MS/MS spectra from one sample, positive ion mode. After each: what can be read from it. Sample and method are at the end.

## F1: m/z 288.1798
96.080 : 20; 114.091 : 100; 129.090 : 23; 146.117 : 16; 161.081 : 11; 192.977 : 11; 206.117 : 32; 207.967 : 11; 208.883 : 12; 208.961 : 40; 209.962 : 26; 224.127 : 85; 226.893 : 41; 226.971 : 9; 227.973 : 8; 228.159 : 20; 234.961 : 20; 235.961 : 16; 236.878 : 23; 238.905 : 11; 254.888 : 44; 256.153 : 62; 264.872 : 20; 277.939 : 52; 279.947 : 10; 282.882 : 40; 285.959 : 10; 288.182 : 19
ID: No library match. Formula candidates: C14H26NO5+ 0.15. Precursor loses CH4O to 256.153, C2H4O2 to 228.159. Fragments with one fitting formula: 146.117 C7H16NO2+, 129.090 C7H13O2+, 114.091 C6H12NO+, 96.080 C6H10N+. Elutes at 33 s.

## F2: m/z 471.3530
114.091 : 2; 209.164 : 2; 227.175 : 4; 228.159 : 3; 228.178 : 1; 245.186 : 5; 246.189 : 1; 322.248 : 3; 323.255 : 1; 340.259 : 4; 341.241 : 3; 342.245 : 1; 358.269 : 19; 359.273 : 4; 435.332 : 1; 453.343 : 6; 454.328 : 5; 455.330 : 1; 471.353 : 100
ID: [M+H]+ of C24H46N4O5; best candidate, uncertain: NCCCCCC(=O)NCCCCCC(=O)NCCCCCC(=O)NCCCCCC(=O)O. (p = 0.67). Elutes at 39 s.
Possible structures for C24H46N4O5 [M+H]+ (probability): NCCCCCC(=O)NCCCCCC(=O)NCCCCCC(=O)NCCCCCC(=O)O: 0.67 | not listed: 0.33
Peak assignments: 471.353 C24H47N4O5+ (precursor) | 453.343 C24H45N4O4+ (loss of H2O) | 435.332 C24H43N4O3+ (loss of 2 H2O) | 358.269 C18H36N3O4+ | 340.259 C18H34N3O3+ | 322.248 C18H32N3O2+ | 245.186 C12H25N2O3+ | 228.159 C12H22NO3+ | 227.175 C12H23N2O2+ | 209.164 C12H21N2O+ | 114.091 C6H12NO+

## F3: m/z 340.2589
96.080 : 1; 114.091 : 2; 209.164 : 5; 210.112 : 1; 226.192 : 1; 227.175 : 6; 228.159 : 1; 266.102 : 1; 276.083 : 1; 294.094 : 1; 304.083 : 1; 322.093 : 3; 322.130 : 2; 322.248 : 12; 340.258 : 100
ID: Likely O=C1CCCCCNC(=O)CCCCCNC(=O)CCCCCN1 (C18H33N3O3, [M+H]+). (p = 0.72). Elutes at 70 s.
Possible structures for C18H33N3O3 [M+H]+ (probability): O=C1CCCCCNC(=O)CCCCCNC(=O)CCCCCN1: 0.72 | not listed: 0.28
Peak assignments: 340.258 C18H34N3O3+ (precursor) | 322.248 C18H32N3O2+ (loss of H2O) | 228.159 C12H22NO3+ | 227.175 C12H23N2O2+ | 210.112 C11H16NO3+ | 209.164 C12H21N2O+ | 114.091 C6H12NO+ | 96.080 C6H10N+

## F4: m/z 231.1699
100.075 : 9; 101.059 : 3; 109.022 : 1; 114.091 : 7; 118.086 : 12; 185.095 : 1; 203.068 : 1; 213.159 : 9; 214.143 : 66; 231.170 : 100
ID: [M+H]+ of C11H22N2O3; a weak lead is 5-(6-aminohexanoylamino)pentanoic acid, NCCCCCC(=O)NCCCCC(=O)O or something close to it. Class: Fatty Acyls. (p = 0.51). Elutes at 74 s.
Possible structures for C11H22N2O3 [M+H]+ (probability): 5-(6-aminohexanoylamino)pentanoic acid, NCCCCCC(=O)NCCCCC(=O)O: 0.38 | not listed: 0.62
Peak assignments: 231.170 C11H23N2O3+ (precursor) | 214.143 C11H20NO3+ (loss of NH3) | 213.159 C11H21N2O2+ (loss of H2O) | 118.086 C5H12NO2+ | 114.091 C6H12NO+ | 101.059 C5H9O2+ | 100.075 C5H10NO+

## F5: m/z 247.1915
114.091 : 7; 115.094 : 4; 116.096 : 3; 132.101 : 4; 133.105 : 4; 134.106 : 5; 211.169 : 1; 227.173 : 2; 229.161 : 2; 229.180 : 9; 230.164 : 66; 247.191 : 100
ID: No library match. Formula candidates: C14H23N4+ 0.39. Precursor loses NH3 to 230.164, H2O to 229.180. Elutes at 123 s.

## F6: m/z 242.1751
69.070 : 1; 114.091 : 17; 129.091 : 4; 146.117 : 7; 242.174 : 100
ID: Likely formula C13H23NO3 ([M+H]+, ion C13H24NO3+). (p = 0.70). Elutes at 127 s.
Peak assignments: 242.174 C13H24NO3+ (precursor) | 146.117 C7H16NO2+ (loss of C6H8O) | 129.091 C7H13O2+ | 114.091 C6H12NO+ | 69.070 C5H9+

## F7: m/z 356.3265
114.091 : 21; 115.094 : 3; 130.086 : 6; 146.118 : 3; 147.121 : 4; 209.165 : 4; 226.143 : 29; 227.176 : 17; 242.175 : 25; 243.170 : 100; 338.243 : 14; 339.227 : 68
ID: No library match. No confident formula. Fragments with one fitting formula: 130.086 C6H12NO2+, 114.091 C6H12NO+. Elutes at 136 s.

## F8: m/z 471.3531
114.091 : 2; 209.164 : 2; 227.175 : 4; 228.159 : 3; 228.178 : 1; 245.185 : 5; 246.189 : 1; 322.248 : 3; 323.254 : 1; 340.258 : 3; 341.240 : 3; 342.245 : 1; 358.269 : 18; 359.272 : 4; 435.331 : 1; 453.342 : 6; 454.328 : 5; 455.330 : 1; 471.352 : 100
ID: [M+H]+ of C24H46N4O5; best candidate, uncertain: NCCCCCC(=O)NCCCCCC(=O)NCCCCCC(=O)NCCCCCC(=O)O. (p = 0.67). Elutes at 139 s.
Possible structures for C24H46N4O5 [M+H]+ (probability): NCCCCCC(=O)NCCCCCC(=O)NCCCCCC(=O)NCCCCCC(=O)O: 0.67 | not listed: 0.33
Peak assignments: 471.352 C24H47N4O5+ (precursor) | 454.328 C24H44N3O5+ (loss of NH3) | 453.342 C24H45N4O4+ (loss of H2O) | 435.331 C24H43N4O3+ (loss of 2 H2O) | 358.269 C18H36N3O4+ | 340.258 C18H34N3O3+ | 322.248 C18H32N3O2+ | 245.185 C12H25N2O3+ | 228.159 C12H22NO3+ | 227.175 C12H23N2O2+ | 209.164 C12H21N2O+ | 114.091 C6H12NO+

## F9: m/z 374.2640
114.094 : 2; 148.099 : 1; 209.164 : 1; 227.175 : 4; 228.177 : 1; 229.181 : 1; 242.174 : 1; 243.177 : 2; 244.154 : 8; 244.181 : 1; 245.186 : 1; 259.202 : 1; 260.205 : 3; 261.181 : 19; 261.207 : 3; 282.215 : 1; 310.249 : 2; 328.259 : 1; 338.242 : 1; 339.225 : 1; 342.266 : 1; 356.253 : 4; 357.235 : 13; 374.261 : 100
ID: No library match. No confident formula. Precursor loses H2O to 356.253, CH2O2 + H2O to 310.249. Elutes at 140 s.

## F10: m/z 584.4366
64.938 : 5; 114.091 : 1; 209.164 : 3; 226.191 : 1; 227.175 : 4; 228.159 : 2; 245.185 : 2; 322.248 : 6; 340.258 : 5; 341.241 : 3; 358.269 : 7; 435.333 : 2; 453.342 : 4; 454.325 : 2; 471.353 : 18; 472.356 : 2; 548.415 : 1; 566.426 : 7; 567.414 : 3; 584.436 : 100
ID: Likely NCCCCCC(=O)NCCCCCC(=O)NCCCCCC(=O)NCCCCCC(=O)NCCCCCC(=O)O (C30H57N5O6, [M+H]+). (p = 0.74). Elutes at 144 s.
Possible structures for C30H57N5O6 [M+H]+ (probability): NCCCCCC(=O)NCCCCCC(=O)NCCCCCC(=O)NCCCCCC(=O)NCCCCCC(=O)O: 0.74 | not listed: 0.26
Peak assignments: 584.436 C30H58N5O6+ (precursor) | 566.426 C30H56N5O5+ (loss of H2O) | 548.415 C30H54N5O4+ (loss of 2 H2O) | 471.353 C24H47N4O5+ (piece *NCCCCCC(=O)NCCCCCC(=O)NCCCCCC(=O)NCCCCCC(=O)O) | 454.325 C24H44N3O5+ (piece *CCCCCC(=O)NCCCCCC(=O)NCCCCCC(=O)NCCCCCC(=O)O) | 453.342 C24H45N4O4+ (piece *C(=O)CCCCCNC(=O)CCCCCNC(=O)CCCCCNC(=O)CCCCCN) | 358.269 C18H36N3O4+ (piece *NCCCCCC(=O)NCCCCCC(=O)NCCCCCC(=O)O) | 341.241 C18H33N2O4+ (piece *CCCCCC(=O)NCCCCCC(=O)NCCCCCC(=O)O) | 340.258 C18H34N3O3+ (piece *C(=O)CCCCCNC(=O)CCCCCNC(=O)CCCCCN) | 322.248 C18H32N3O2+ | 245.185 C12H25N2O3+ (piece *NCCCCCC(=O)NCCCCCC(=O)O) | 228.159 C12H22NO3+ (piece *CCCCCC(=O)NCCCCCC(=O)O) | 227.175 C12H23N2O2+ (piece *C(=O)CCCCCNC(=O)CCCCCN) | 209.164 C12H21N2O+ | 114.091 C6H12NO+ (piece *C(=O)CCCCCN)

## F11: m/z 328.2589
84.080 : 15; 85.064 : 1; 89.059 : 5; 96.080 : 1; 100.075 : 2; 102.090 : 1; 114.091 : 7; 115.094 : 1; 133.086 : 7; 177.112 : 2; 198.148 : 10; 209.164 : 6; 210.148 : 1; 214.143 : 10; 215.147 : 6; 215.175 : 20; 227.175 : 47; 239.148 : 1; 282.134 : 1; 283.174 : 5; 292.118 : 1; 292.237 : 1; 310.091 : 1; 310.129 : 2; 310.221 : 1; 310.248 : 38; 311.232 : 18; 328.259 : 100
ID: Likely formula C17H33N3O3 ([M+H]+, ion C17H34N3O3+). (p = 0.83). Elutes at 153 s.
Peak assignments: 328.259 C17H34N3O3+ (precursor) | 311.232 C17H31N2O3+ (loss of NH3) | 310.248 C17H32N3O2+ (loss of H2O) | 227.175 C12H23N2O2+ | 215.175 C11H23N2O2+ | 214.143 C11H20NO3+ | 209.164 C12H21N2O+ | 198.148 C11H20NO2+ | 114.091 C6H12NO+ | 100.075 C5H10NO+ | 84.080 C5H10N+

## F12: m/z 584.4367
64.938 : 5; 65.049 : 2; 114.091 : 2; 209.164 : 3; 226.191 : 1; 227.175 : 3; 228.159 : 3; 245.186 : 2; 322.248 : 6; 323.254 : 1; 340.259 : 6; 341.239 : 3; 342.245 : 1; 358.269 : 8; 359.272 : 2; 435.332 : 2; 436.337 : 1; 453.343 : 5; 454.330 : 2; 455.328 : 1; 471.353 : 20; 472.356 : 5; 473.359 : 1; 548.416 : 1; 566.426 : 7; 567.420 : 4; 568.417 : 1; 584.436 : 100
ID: Likely NCCCCCC(=O)NCCCCCC(=O)NCCCCCC(=O)NCCCCCC(=O)NCCCCCC(=O)O (C30H57N5O6, [M+H]+). (p = 0.74). Elutes at 182 s.
Possible structures for C30H57N5O6 [M+H]+ (probability): NCCCCCC(=O)NCCCCCC(=O)NCCCCCC(=O)NCCCCCC(=O)NCCCCCC(=O)O: 0.74 | not listed: 0.26
Peak assignments: 584.436 C30H58N5O6+ (precursor) | 566.426 C30H56N5O5+ (loss of H2O) | 471.353 C24H47N4O5+ (piece *NCCCCCC(=O)NCCCCCC(=O)NCCCCCC(=O)NCCCCCC(=O)O) | 453.343 C24H45N4O4+ (piece *C(=O)CCCCCNC(=O)CCCCCNC(=O)CCCCCNC(=O)CCCCCN) | 435.332 C24H43N4O3+ | 358.269 C18H36N3O4+ (piece *NCCCCCC(=O)NCCCCCC(=O)NCCCCCC(=O)O) | 341.239 C13H33N4O6+ | 340.259 C18H34N3O3+ (piece *C(=O)CCCCCNC(=O)CCCCCNC(=O)CCCCCN) | 322.248 C18H32N3O2+ | 245.186 C12H25N2O3+ (piece *NCCCCCC(=O)NCCCCCC(=O)O) | 228.159 C12H22NO3+ (piece *CCCCCC(=O)NCCCCCC(=O)O) | 227.175 C12H23N2O2+ (piece *C(=O)CCCCCNC(=O)CCCCCN) | 209.164 C12H21N2O+ | 114.091 C6H12NO+ (piece *C(=O)CCCCCN)

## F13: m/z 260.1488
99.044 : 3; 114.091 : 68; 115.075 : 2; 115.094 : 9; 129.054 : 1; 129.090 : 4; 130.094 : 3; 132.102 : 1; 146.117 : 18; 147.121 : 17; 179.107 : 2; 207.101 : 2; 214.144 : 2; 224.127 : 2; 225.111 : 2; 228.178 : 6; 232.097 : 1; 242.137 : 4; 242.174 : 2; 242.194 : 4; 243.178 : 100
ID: Best ion formula, uncertain: C12H22NO5+. Elutes at 202 s.

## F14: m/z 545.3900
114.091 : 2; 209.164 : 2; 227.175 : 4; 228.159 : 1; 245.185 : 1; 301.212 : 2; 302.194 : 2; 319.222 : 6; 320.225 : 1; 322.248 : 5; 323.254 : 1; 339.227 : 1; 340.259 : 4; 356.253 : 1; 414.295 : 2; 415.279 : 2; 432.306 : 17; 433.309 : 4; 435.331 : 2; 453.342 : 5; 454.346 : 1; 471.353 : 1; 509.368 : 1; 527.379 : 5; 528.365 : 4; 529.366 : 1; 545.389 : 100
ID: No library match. Formula candidates: C27H53N4O7+ 0.90; C30H54N2NaO5+ 0.09. If C27H53N4O7+: fragment formulas: 527.379 C27H51N4O6+, 453.342 C24H45N4O4+, 432.306 C21H42N3O6+, 415.279 C21H39N2O6+, 414.295 C21H40N3O5+, 356.253 C18H34N3O4+, 340.259 C18H34N3O3+, 339.227 C18H31N2O4+, 322.248 C18H32N3O2+, 319.222 C15H31N2O5+, 302.194 C15H28NO5+, 301.212 C15H29N2O4+, 228.159 C12H22NO3+, 227.175 C12H23N2O2+, 209.164 C12H21N2O+, 114.091 C6H12NO+. Precursor loses H2O to 527.379. Elutes at 203 s.

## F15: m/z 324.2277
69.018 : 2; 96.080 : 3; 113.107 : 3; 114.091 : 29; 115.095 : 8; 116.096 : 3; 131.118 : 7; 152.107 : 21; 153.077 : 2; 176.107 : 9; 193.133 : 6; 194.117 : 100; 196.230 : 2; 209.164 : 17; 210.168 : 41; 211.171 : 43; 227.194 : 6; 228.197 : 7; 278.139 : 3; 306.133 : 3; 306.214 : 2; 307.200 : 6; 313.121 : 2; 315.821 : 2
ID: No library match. No confident formula. Fragments with one fitting formula: 152.107 C9H14NO+, 131.118 C6H15N2O+, 114.091 C6H12NO+. Elutes at 205 s.

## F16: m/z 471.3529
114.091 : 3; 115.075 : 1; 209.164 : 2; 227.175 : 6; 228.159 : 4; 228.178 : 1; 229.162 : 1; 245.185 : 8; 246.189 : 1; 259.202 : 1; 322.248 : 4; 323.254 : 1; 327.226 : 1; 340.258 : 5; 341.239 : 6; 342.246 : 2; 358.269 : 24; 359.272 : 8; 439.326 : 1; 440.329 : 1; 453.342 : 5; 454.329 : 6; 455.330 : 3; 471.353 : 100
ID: [M+H]+ of C24H46N4O5; best candidate, uncertain: NCCCCCC(=O)NCCCCCC(=O)NCCCCCC(=O)NCCCCCC(=O)O. (p = 0.67). Elutes at 226 s.
Possible structures for C24H46N4O5 [M+H]+ (probability): NCCCCCC(=O)NCCCCCC(=O)NCCCCCC(=O)NCCCCCC(=O)O: 0.67 | not listed: 0.33
Peak assignments: 471.353 C24H47N4O5+ (precursor) | 453.342 C24H45N4O4+ (loss of H2O) | 439.326 C23H43N4O4+ (loss of CH4O) | 358.269 C18H36N3O4+ | 340.258 C18H34N3O3+ | 322.248 C18H32N3O2+ | 245.185 C12H25N2O3+ | 228.159 C12H22NO3+ | 227.175 C12H23N2O2+ | 209.164 C12H21N2O+ | 114.091 C6H12NO+

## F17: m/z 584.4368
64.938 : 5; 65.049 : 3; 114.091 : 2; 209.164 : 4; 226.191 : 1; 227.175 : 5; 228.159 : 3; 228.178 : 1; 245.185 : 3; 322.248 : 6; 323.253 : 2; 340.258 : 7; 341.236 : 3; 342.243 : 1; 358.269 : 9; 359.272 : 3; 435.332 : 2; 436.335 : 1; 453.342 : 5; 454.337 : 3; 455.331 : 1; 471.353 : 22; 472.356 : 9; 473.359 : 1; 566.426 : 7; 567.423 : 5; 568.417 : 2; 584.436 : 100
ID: Likely NCCCCCC(=O)NCCCCCC(=O)NCCCCCC(=O)NCCCCCC(=O)NCCCCCC(=O)O (C30H57N5O6, [M+H]+). (p = 0.74). Elutes at 228 s.
Possible structures for C30H57N5O6 [M+H]+ (probability): NCCCCCC(=O)NCCCCCC(=O)NCCCCCC(=O)NCCCCCC(=O)NCCCCCC(=O)O: 0.74 | not listed: 0.26
Peak assignments: 584.436 C30H58N5O6+ (precursor) | 566.426 C30H56N5O5+ (loss of H2O) | 471.353 C24H47N4O5+ (piece *NCCCCCC(=O)NCCCCCC(=O)NCCCCCC(=O)NCCCCCC(=O)O) | 454.337 C23H44N5O4+ | 453.342 C24H45N4O4+ (piece *C(=O)CCCCCNC(=O)CCCCCNC(=O)CCCCCNC(=O)CCCCCN) | 435.332 C24H43N4O3+ | 358.269 C18H36N3O4+ (piece *NCCCCCC(=O)NCCCCCC(=O)NCCCCCC(=O)O) | 340.258 C18H34N3O3+ (piece *C(=O)CCCCCNC(=O)CCCCCNC(=O)CCCCCN) | 322.248 C18H32N3O2+ | 245.185 C12H25N2O3+ (piece *NCCCCCC(=O)NCCCCCC(=O)O) | 228.159 C12H22NO3+ (piece *CCCCCC(=O)NCCCCCC(=O)O) | 227.175 C12H23N2O2+ (piece *C(=O)CCCCCNC(=O)CCCCCN) | 209.164 C12H21N2O+ | 114.091 C6H12NO+ (piece *C(=O)CCCCCN)

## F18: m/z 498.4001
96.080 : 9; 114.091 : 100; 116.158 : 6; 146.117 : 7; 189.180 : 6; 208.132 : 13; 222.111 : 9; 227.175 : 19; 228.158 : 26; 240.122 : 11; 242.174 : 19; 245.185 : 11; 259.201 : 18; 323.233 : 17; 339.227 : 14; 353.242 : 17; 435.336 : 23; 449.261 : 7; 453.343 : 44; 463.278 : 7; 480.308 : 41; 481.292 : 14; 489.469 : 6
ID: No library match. No confident formula. Fragments with one fitting formula: 146.117 C7H16NO2+, 114.091 C6H12NO+, 96.080 C6H10N+. Elutes at 233 s.

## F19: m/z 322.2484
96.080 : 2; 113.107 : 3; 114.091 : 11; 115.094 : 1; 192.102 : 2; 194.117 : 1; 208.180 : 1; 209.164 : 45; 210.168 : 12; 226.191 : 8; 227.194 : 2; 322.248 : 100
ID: Best ion formula, uncertain: C18H32N3O2+. (p = 0.83). Elutes at 238 s.
Peak assignments: 322.248 C18H32N3O2+ (precursor) | 226.191 C12H24N3O+ (loss of C6H8O) | 209.164 C12H21N2O+ | 192.102 C11H14NO2+ | 114.091 C6H12NO+ | 113.107 C6H13N2+ | 96.080 C6H10N+

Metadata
Source given for the study: environmental samples
Acquired on: Q Exactive
Study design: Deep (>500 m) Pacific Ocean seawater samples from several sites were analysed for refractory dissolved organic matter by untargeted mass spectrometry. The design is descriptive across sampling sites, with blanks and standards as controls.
Material: deep seawater dissolved organic matter
Setting: GOSHIP cruise, Pacific, deep water (>500 m)
Dataset: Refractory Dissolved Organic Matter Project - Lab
Tags: dissolved organic matter
